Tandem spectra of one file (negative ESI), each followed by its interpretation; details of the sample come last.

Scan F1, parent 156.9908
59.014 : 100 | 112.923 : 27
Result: Mass differences fit H3PO4 to 59.014. Fragments with one fitting formula: 59.014 C2H3O2-. No formula scored well. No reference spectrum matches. The spectrum may be mixed. RT = 4.6 min Energy setting: 77.

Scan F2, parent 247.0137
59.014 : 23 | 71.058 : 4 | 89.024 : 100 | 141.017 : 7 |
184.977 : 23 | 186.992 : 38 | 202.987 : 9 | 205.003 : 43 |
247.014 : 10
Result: Mass differences fit C2H2O to 205.003, C2H4O2 to 186.992. Fragments with one fitting formula: 89.024 C3H5O3-, 59.014 C2H3O2-. No formula scored well. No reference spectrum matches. RT = 4.6 min Energy setting: 77.

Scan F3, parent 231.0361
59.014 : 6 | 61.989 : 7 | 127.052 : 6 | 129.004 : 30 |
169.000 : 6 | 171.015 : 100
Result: Mass differences fit C2H4O2 to 171.015. No formula scored well. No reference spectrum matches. RT = 4.6 min Energy setting: 77.

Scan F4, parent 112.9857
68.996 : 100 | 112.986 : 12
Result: [M-H]- of C2HF3O2, probably Trifluoroacetic acid, O=C(O)C(F)(F)F. RT = 4.6 min Energy setting: 77.
Fragment ions: 68.996 CF3- (CO2 lost); 112.986 precursor
Chance of each structure for C2HF3O2 [M-H]-: Trifluoroacetic acid, O=C(O)C(F)(F)F: 82%; none of these: 18%

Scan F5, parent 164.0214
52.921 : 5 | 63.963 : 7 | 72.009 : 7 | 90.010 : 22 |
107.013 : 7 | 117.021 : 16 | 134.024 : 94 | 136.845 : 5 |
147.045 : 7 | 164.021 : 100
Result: Ion formula C5H2N5O2-; adduct and structure open. RT = 4.6 min Energy setting: 77.

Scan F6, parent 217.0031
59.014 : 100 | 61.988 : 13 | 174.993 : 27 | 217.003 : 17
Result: Mass differences fit C2H2O to 174.993. Fragments with one fitting formula: 59.014 C2H3O2-. Tentative formulas, best first: C4H11O6P2-, score 0.10. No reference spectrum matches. RT = 4.6 min Energy setting: 77.

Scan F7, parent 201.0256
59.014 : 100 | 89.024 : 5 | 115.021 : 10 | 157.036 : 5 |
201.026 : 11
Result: Tentative formulas, best first: C5H13O4S2-, score 0.13. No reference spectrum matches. RT = 4.6 min Energy setting: 77.

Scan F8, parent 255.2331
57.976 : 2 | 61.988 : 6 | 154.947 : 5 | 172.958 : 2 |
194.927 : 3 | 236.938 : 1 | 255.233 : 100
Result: Ion formula C16H31O2-; adduct and structure open. RT = 4.6 min Energy setting: 77.

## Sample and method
Source: Mus musculus
Mass spectrometer: Thermo orbitrap exploris 240
This injection: treatment: 13C-labelled BCAA (Leu, Ile, Val) tracer; material: differentiated brown adipocytes; time: 6 h; genotype: MBC knockout; Cell; chromatography: HILIC; ACQUITY UPLC BEH Amide (100 × 2.1mm, 1.7um)
Title: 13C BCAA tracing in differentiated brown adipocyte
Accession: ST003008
